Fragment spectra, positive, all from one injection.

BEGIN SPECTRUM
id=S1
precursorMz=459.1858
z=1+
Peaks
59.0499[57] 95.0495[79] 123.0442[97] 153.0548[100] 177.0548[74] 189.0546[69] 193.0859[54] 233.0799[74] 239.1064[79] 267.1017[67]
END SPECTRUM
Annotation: Fragments with one fitting formula: 153.0548 C8H9O3+, 123.0442 C7H7O2+, 95.0495 C6H7O+. No confident formula. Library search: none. Retention time: 1.4 min.

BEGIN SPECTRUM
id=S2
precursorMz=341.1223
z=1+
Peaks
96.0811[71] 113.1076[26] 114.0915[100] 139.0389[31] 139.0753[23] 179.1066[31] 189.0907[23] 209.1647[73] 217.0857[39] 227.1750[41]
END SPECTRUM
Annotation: Fragments with one fitting formula: 139.0389 C7H7O3+, 114.0915 C6H12NO+, 96.0811 C6H10N+. No confident formula. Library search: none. Retention time: 1.4 min.

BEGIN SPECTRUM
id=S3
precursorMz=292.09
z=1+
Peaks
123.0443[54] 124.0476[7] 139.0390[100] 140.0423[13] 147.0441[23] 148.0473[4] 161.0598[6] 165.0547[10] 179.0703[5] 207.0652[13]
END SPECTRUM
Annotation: [M+H]+ of C15H14O6, probably epicatechin, Oc1cc(O)c2c(c1)OC(c1ccc(O)c(O)c1)C(O)C2. Likely class: Flavonoids. What was isolated is the M+1 isotope of that ion. (p = 0.77). Retention time: 1.3 min.

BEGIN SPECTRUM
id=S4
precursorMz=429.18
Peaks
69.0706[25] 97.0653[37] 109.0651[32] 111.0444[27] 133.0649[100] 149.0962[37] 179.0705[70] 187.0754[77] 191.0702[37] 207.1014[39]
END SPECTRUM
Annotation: Fragments with one fitting formula: 149.0962 C10H13O+, 109.0651 C7H9O+, 97.0653 C6H9O+. No confident formula. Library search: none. Retention time: 1.3 min.

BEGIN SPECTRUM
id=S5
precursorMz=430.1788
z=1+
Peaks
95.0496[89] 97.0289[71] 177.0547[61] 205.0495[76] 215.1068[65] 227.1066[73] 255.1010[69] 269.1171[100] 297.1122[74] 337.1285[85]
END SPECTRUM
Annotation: Likely calcium adduct ion: CaC18H34N2O5S+. (p = 0.64). Retention time: 1.4 min.

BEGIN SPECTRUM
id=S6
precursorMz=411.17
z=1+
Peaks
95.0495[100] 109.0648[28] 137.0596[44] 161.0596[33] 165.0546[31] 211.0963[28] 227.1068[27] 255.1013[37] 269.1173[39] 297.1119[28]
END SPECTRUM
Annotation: Fragments with one fitting formula: 109.0648 C7H9O+, 95.0495 C6H7O+. No confident formula. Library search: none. Retention time: 1.4 min.

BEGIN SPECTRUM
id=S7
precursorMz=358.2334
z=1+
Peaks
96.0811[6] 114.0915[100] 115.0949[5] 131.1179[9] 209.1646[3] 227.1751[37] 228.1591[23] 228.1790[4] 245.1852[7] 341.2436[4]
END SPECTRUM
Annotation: Fragments with one fitting formula: 131.1179 C6H15N2O+, 114.0915 C6H12NO+, 96.0811 C6H10N+. No confident formula. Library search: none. Retention time: 1.4 min.

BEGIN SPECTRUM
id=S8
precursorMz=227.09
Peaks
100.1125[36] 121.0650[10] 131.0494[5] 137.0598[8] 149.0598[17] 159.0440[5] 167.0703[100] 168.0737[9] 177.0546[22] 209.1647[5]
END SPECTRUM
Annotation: Fragments with one fitting formula: 121.0650 C8H9O+. No confident formula. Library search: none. Retention time: 1.4 min.

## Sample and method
Species: Euphorbiaceae
MS platform: Q-Exactive Plus
Preparation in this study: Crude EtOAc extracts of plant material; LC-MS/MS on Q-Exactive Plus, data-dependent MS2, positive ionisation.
Run details: material: plant crude extract; setting: New Caledonia; extract: ethyl acetate; method: Q-Exactive Plus, ddMS2, positive mode
Dataset: New Caledonian Euphorbiaceae part2
